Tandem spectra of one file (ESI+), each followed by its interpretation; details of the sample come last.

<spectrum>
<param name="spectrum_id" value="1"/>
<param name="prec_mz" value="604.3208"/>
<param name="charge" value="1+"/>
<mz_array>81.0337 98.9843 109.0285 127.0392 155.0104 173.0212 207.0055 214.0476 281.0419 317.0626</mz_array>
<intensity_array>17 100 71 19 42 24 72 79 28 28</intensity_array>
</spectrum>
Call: Tentative composition C34H47NNaO7+. A better scan would help confirm this. tR 5.0 min.
Fragment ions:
  317.0626 C14H14NaO7+
  281.0419 C14H10NaO5+
  214.0476 C10H9NNaO3+
  173.0212 C8H6NaO3+
  127.0392 C6H7O3+
  109.0285 C6H5O2+
  81.0337 C5H5O+
Structure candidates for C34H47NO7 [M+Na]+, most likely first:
  11% CC(CCC(=O)O)C1CCC2C3C(O)CC4CC(OC(=O)CC5C(=O)Nc6ccccc65)CCC4(C)C3CC(O)C12C (in silico)
  89% other

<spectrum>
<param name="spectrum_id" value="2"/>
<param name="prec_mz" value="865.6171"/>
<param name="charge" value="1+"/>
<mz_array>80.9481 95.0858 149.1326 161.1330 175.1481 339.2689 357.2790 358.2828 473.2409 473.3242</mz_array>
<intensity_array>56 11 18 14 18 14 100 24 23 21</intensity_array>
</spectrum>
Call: Small ions: 161.1330 C12H17+, 149.1326 C11H17+, 95.0858 C7H11+. No confident formula. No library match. tR 5.0 min.

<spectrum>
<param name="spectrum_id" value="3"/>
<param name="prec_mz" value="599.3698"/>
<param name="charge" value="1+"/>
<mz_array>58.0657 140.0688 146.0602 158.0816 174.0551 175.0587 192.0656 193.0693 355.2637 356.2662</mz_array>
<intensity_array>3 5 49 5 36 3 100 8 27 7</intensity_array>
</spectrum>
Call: Tentative composition C34H51N2O7+. tR 5.0 min.
Fragment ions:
  355.2637 C24H35O2+
  192.0656 C10H10NO3+
  174.0551 C10H8NO2+
  158.0816 C7H12NO3+
  146.0602 C9H8NO+
Structure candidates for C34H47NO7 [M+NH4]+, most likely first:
  17% CC(CCC(=O)O)C1CCC2C3C(O)CC4CC(OC(=O)CC5C(=O)Nc6ccccc65)CCC4(C)C3CC(O)C12C (in silico)
  83% other

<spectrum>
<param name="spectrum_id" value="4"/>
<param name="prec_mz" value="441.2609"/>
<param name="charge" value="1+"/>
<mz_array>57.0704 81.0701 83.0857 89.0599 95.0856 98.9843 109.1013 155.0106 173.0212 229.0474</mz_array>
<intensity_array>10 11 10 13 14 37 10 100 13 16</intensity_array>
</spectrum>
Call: A weak lead: LPG O-14:1, C20H41O8P, [M+H]+. tR 5.1 min.
Fragment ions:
  229.0474 C6H14O7P+
  173.0212 C3H10O6P+
  155.0106 C3H8O5P+
  109.1013 C8H13+
  98.9843 H4O4P+
  95.0856 C7H11+
  89.0599 C4H9O2+
  83.0857 C6H11+
  81.0701 C6H9+
  57.0704 C4H9+

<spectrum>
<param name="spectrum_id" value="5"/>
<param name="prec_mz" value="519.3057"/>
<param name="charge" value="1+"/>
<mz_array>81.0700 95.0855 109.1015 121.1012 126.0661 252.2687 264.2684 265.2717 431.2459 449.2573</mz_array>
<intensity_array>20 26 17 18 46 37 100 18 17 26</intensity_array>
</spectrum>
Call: Small ions: 109.1015 C8H13+, 95.0855 C7H11+, 81.0700 C6H9+. No confident formula. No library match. tR 4.9 min.

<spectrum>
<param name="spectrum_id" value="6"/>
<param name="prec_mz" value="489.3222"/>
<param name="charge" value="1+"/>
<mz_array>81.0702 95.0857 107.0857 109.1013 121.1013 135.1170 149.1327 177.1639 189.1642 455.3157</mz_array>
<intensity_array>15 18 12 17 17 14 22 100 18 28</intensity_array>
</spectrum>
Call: Tentative composition C29H45O6+. Another ion of the same compound would help confirm this. tR 4.9 min.
Fragment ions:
  189.1642 C14H21+
  177.1639 C13H21+
  149.1327 C11H17+
  135.1170 C10H15+
  109.1013 C8H13+
  107.0857 C8H11+
  95.0857 C7H11+
  81.0702 C6H9+

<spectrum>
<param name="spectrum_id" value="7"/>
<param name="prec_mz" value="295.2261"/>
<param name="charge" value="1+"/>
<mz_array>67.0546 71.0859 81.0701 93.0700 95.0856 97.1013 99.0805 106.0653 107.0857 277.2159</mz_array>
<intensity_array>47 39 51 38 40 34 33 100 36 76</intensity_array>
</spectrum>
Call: Composition C18H31O3+; not identified further. tR 4.9 min.
Fragment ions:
  277.2159 C18H29O2+
  107.0857 C8H11+
  99.0805 C6H11O+
  97.1013 C7H13+
  95.0856 C7H11+
  93.0700 C7H9+
  81.0701 C6H9+
  71.0859 C5H11+
  67.0546 C5H7+

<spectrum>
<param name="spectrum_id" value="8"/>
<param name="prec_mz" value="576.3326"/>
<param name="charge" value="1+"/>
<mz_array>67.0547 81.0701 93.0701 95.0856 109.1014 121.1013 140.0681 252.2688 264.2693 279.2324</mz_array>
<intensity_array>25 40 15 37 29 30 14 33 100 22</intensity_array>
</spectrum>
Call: Small ions: 109.1014 C8H13+, 95.0856 C7H11+, 93.0701 C7H9+, 81.0701 C6H9+, 67.0547 C5H7+. Ranked ion formulas (unconfirmed): C35H46NO6+ (score 0.40, explains 92%). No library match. tR 4.9 min.

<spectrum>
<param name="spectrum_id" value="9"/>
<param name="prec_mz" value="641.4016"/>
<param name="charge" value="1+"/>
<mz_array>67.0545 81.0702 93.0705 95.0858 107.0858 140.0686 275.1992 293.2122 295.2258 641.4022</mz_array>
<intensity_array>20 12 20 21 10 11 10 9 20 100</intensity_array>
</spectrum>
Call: Tentative composition C36H58NaO8+. Another ion of the same compound would help confirm this. tR 4.9 min.
Fragment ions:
  641.4022 C36H58NaO8+ precursor
  293.2122 C18H29O3+
  107.0858 C8H11+
  95.0858 C7H11+
  93.0705 C7H9+
  81.0702 C6H9+
  67.0545 C5H7+

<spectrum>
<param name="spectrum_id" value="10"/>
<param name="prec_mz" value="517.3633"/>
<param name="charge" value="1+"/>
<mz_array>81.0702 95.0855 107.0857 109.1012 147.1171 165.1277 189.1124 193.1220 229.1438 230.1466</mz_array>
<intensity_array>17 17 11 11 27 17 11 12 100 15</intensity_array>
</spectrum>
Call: Small ions: 147.1171 C11H15+, 109.1012 C8H13+, 107.0857 C8H11+, 95.0855 C7H11+, 81.0702 C6H9+. Ranked ion formulas (unconfirmed): C30H49N2O5+ (score 0.32, explains 95%). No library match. tR 4.9 min.

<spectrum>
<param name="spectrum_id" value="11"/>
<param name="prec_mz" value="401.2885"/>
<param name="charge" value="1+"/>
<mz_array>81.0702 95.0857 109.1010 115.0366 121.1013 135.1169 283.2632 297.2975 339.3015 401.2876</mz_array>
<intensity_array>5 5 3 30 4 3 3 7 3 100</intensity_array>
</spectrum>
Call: Tentative composition C20H42NaO6+. A better scan would help confirm this. tR 5.1 min.
Fragment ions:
  401.2876 C20H42NaO6+ precursor
  283.2632 C18H35O2+
  135.1169 C10H15+
  115.0366 C3H8NaO3+
  109.1010 C8H13+
  95.0857 C7H11+
  81.0702 C6H9+

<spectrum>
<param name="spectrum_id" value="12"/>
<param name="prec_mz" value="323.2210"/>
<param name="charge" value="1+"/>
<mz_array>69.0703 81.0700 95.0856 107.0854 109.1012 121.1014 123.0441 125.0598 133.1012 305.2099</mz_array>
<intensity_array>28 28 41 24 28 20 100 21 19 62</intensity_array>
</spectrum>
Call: Ion C19H31O4+, likely [M+H]+ of C19H30O4; structure open. tR 4.9 min.
Fragment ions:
  305.2099 C19H29O3+
  133.1012 C10H13+
  125.0598 C7H9O2+
  123.0441 C7H7O2+
  109.1012 C8H13+
  107.0854 C8H11+
  95.0856 C7H11+
  81.0700 C6H9+
  69.0703 C5H9+

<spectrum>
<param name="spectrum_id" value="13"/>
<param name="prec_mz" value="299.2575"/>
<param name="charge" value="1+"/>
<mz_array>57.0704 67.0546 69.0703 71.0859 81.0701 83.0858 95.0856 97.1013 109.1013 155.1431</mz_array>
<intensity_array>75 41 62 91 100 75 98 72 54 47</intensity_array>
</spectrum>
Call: Ion C18H35O3+, likely [M+H]+ of C18H34O3; structure open. tR 5.1 min.
Fragment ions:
  155.1431 C10H19O+
  109.1013 C8H13+
  97.1013 C7H13+
  95.0856 C7H11+
  83.0858 C6H11+
  81.0701 C6H9+
  71.0859 C5H11+
  69.0703 C5H9+
  67.0546 C5H7+
  57.0704 C4H9+
Structure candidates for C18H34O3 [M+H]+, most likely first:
  46% 9-Oxooctadecanoic acid, CCCCCCCCCC(=O)CCCCCCCC(=O)O
  5% 10-Oxooctadecanoic acid, CCCCCCCCC(=O)CCCCCCCCC(=O)O
  4% FA 18:1+1O, CCCCCCCCC1OC1CCCCCCCC(=O)O
  45% other

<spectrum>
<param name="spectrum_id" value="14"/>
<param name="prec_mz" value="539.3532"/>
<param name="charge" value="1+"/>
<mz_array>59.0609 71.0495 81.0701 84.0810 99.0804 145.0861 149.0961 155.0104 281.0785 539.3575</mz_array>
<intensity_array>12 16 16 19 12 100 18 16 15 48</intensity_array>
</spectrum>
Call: Small ions: 84.0810 C5H10N+, 81.0701 C6H9+, 71.0495 C4H7O+, 59.0609 C2H7N2+. Ranked ion formulas (unconfirmed): C25H51N2O10+ (score 0.26, explains 90%). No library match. tR 5.1 min.

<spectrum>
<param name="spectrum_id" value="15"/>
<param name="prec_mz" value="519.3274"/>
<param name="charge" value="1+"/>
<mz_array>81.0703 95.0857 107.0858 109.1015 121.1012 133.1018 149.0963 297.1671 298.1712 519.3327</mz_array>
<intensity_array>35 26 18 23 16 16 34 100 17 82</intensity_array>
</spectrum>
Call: Small ions: 133.1018 C10H13+, 109.1015 C8H13+, 107.0858 C8H11+, 95.0857 C7H11+, 81.0703 C6H9+. Ranked ion formulas (unconfirmed): C25H47N2O9+ (score 0.17, explains 95%). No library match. tR 5.1 min.

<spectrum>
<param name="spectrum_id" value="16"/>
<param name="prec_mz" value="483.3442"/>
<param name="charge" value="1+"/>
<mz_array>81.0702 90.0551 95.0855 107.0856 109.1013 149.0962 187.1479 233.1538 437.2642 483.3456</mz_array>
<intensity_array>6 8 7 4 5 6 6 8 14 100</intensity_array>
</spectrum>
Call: Composition C29H48NaO4+; not identified further. Another ion of the same compound would help confirm this. tR 5.0 min.
Fragment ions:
  483.3456 C29H48NaO4+ precursor
  233.1538 C15H21O2+
  187.1479 C14H19+
  149.0962 C10H13O+
  109.1013 C8H13+
  107.0856 C8H11+
  95.0855 C7H11+
  81.0702 C6H9+

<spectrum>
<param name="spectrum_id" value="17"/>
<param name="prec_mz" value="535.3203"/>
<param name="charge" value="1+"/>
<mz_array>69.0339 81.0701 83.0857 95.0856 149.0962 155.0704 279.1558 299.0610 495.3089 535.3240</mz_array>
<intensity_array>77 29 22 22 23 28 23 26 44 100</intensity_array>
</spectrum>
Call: Tentative composition C28H48NaO8+. tR 4.9 min.
Fragment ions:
  535.3240 C28H48NaO8+ precursor
  279.1558 C14H24NaO4+
  155.0704 C8H11O3+
  149.0962 C10H13O+
  95.0856 C7H11+
  83.0857 C6H11+
  81.0701 C6H9+
  69.0339 C4H5O+

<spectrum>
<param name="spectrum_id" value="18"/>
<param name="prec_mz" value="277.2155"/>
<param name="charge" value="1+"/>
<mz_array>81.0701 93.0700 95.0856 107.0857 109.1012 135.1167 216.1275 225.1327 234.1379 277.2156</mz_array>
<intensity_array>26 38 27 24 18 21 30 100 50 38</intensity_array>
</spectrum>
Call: Composition C18H29O2+; not identified further. tR 4.9 min.
Fragment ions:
  277.2156 C18H29O2+ precursor
  135.1167 C10H15+
  109.1012 C8H13+
  107.0857 C8H11+
  95.0856 C7H11+
  93.0700 C7H9+
  81.0701 C6H9+

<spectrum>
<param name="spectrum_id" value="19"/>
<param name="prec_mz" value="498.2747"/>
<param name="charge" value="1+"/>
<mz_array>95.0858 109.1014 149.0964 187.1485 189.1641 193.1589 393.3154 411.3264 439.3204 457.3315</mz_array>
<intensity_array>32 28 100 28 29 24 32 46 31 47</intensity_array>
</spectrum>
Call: Ion C26H41N3NaO3S+, likely [M+Na]+ of C26H41N3O3S; structure open. Another ion of the same compound would help confirm this. tR 5.1 min.
Fragment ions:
  411.3264 C26H41N3O+•
  393.3154 C26H39N3+•
  193.1589 C13H21O+
  189.1641 C14H21+
  187.1485 C14H19+
  149.0964 C10H13O+
  109.1014 C8H13+
  95.0858 C7H11+

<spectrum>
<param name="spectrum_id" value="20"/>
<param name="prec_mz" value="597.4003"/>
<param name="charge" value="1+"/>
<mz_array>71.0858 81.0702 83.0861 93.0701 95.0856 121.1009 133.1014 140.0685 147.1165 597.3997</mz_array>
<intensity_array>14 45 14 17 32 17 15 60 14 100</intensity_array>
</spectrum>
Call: Small ions: 147.1165 C11H15+, 133.1014 C10H13+, 95.0856 C7H11+, 93.0701 C7H9+, 83.0861 C6H11+, 81.0702 C6H9+, 71.0858 C5H11+. No confident formula. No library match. tR 5.1 min.

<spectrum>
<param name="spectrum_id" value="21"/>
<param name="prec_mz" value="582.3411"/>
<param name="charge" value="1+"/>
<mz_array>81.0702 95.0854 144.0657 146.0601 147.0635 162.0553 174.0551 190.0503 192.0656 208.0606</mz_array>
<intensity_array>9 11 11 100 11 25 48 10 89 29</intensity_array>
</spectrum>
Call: Tentative composition C34H48NO7+. tR 4.9 min.
Fragment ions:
  208.0606 C10H10NO4+
  192.0656 C10H10NO3+
  190.0503 C10H8NO3+
  174.0551 C10H8NO2+
  162.0553 C9H8NO2+
  146.0601 C9H8NO+
  144.0657 C6H10NO3+
  95.0854 C7H11+
  81.0702 C6H9+

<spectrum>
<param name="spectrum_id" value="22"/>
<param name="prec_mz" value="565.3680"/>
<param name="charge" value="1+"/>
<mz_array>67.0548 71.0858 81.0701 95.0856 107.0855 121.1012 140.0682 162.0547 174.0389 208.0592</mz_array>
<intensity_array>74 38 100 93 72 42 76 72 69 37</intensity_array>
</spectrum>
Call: Small ions: 107.0855 C8H11+, 95.0856 C7H11+, 81.0701 C6H9+, 71.0858 C5H11+, 67.0548 C5H7+. No confident formula. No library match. tR 4.9 min.

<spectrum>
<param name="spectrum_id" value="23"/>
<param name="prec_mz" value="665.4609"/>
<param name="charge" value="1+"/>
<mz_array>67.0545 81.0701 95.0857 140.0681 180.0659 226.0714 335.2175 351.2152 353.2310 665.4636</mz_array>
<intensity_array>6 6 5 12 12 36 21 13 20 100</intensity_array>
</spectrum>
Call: Ion C36H66NaO9+, likely [M+Na]+ of C36H66O9; structure open. A better scan would help confirm this. tR 5.0 min.
Fragment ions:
  665.4636 C36H66NaO9+ precursor
  335.2175 C18H32NaO4+
  95.0857 C7H11+
  81.0701 C6H9+
  67.0545 C5H7+

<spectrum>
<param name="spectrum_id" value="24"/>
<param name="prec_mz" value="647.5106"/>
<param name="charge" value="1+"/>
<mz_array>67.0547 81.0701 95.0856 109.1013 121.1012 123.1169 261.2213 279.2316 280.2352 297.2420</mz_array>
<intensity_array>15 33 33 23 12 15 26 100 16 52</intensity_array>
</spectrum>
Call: Tentative composition C36H71O9+. Another ion of the same compound would help confirm this. tR 4.9 min.
Fragment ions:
  297.2420 C18H33O3+
  279.2316 C18H31O2+
  261.2213 C18H29O+
  123.1169 C9H15+
  109.1013 C8H13+
  95.0856 C7H11+
  81.0701 C6H9+
  67.0547 C5H7+

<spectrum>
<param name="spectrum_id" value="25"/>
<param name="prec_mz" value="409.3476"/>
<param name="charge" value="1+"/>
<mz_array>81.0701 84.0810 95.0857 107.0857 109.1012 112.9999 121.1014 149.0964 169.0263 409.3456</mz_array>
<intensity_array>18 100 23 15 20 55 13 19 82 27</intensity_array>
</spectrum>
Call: Small ions: 149.0964 C10H13O+, 109.1012 C8H13+, 107.0857 C8H11+, 95.0857 C7H11+, 84.0810 C5H10N+, 81.0701 C6H9+. No confident formula. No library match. tR 5.0 min.

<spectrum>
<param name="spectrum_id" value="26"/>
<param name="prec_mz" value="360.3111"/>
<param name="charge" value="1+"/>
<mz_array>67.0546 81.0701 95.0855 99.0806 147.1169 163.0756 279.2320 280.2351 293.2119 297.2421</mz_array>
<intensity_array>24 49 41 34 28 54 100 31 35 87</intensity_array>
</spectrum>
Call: Ion C20H42NO4+, likely [M+NH4]+ of C20H38O4; structure open. tR 4.9 min.
Fragment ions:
  297.2421 C18H33O3+
  279.2320 C18H31O2+
  147.1169 C11H15+
  99.0806 C6H11O+
  95.0855 C7H11+
  81.0701 C6H9+
  67.0546 C5H7+

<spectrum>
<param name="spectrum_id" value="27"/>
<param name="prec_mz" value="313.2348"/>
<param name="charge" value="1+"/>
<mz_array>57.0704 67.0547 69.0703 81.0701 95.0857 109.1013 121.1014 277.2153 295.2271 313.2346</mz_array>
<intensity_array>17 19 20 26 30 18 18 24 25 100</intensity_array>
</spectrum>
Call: Precursor loses 2 H2O to 277.2153. Small ions: 109.1013 C8H13+, 95.0857 C7H11+, 81.0701 C6H9+, 69.0703 C5H9+, 67.0547 C5H7+, 57.0704 C4H9+. No confident formula. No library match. tR 5.1 min.

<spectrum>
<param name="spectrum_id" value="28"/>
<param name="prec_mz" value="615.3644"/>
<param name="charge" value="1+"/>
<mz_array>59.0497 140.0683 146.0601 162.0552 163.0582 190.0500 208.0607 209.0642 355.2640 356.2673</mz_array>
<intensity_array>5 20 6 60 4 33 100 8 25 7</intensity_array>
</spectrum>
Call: Tentative composition C34H51N2O8+. Likely class: Steroids and steroid derivatives. tR 4.8 min.
Fragment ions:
  355.2640 C24H35O2+
  208.0607 C10H10NO4+
  190.0500 C10H8NO3+
  162.0552 C9H8NO2+
  146.0601 C9H8NO+
  59.0497 C3H7O+

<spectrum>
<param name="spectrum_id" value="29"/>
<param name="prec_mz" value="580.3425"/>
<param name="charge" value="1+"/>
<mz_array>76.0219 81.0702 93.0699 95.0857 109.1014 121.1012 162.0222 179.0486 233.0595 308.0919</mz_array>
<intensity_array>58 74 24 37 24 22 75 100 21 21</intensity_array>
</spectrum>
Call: Ion C30H50N3O6S+, likely [M+H]+ of C30H49N3O6S; structure open. Likely class: Carboxylic acids and derivatives. tR 5.1 min.
Fragment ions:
  162.0222 C5H8NO3S+
  109.1014 C8H13+
  95.0857 C7H11+
  93.0699 C7H9+
  81.0702 C6H9+
  76.0219 C2H6NS+
Structure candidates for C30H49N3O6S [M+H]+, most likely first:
  47% CC(C)=CCCC(C)=CCCC(C)=CCCC(C)=CCSCC(NC(=O)CCC(N)C(=O)O)C(=O)NCC(=O)O
  14% CC(C)=CCCC(C)=CCCC(C)=CCCC(C)=CCNC(CCC(=O)NC(CS)C(=O)NCC(=O)O)C(=O)O
  39% other

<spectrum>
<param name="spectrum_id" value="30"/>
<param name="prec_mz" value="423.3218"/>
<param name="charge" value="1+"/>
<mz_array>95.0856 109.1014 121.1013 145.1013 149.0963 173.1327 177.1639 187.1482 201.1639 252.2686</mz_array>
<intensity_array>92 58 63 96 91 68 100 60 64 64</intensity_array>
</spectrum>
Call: Tentative composition C24H43N2O4+. The call may need more than this one scan. tR 5.0 min.
Fragment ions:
  252.2686 C17H34N+
  201.1639 C15H21+
  187.1482 C14H19+
  177.1639 C13H21+
  173.1327 C13H17+
  149.0963 C10H13O+
  145.1013 C11H13+
  109.1014 C8H13+
  95.0856 C7H11+

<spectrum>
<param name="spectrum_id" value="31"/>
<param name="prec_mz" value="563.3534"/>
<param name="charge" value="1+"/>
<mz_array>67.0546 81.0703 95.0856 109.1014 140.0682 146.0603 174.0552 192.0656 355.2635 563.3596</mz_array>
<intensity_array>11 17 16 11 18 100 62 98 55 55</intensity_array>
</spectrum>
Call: Small ions: 109.1014 C8H13+, 95.0856 C7H11+, 81.0703 C6H9+, 67.0546 C5H7+. No confident formula. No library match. tR 5.0 min.

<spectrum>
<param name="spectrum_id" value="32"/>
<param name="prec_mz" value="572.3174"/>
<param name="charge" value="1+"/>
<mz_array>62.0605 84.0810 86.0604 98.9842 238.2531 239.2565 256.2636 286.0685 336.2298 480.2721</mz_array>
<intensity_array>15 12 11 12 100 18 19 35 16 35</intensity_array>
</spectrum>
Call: Small ions: 86.0604 C4H8NO+, 84.0810 C5H10N+, 62.0605 C2H8NO+. No confident formula. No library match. tR 4.9 min.

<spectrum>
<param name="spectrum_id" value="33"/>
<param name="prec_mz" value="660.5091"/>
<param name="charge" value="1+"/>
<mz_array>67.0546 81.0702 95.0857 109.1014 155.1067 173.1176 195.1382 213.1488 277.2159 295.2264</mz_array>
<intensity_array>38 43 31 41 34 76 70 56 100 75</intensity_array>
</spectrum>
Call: Small ions: 109.1014 C8H13+, 95.0857 C7H11+, 81.0702 C6H9+, 67.0546 C5H7+. No confident formula. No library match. tR 5.0 min.

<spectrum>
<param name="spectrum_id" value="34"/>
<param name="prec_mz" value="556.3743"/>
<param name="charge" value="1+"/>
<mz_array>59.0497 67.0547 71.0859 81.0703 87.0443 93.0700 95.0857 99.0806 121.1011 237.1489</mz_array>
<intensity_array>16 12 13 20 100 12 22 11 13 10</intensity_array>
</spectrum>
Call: Small ions: 95.0857 C7H11+, 93.0700 C7H9+, 87.0443 C4H7O2+, 81.0703 C6H9+, 71.0859 C5H11+, 67.0547 C5H7+, 59.0497 C3H7O+. Ranked ion formulas (unconfirmed): C30H55NO6P+ (score 0.26, explains 100%). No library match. tR 5.1 min.

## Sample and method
Organism: Mus musculus
Mass spectrometer: Q Exactive
Study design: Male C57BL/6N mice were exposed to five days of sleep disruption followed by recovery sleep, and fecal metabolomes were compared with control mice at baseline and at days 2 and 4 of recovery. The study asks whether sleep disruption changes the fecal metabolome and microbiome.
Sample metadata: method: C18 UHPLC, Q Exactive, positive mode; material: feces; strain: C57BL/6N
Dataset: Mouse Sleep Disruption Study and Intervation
Tags: Sleep Disruption
Accession: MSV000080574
